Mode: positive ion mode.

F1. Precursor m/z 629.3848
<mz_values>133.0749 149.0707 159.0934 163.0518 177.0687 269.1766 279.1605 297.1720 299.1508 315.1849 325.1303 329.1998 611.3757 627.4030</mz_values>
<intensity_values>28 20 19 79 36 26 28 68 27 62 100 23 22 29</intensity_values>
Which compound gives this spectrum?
No annotation. It comes off at 7.2 min.

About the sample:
Organism: Sarcophyton trocheliophorum
Acquired on: maXis
Run details: material: soft coral crude extract; extract: dichloromethane-methanol (1:1); latitude and longitude as deposited: 7.54 N, 134.47 E; setting: West Channel; method: C18 reverse phase, ESI positive, maXis
Data set: Sarcophyton coral samples from Palau
Tags: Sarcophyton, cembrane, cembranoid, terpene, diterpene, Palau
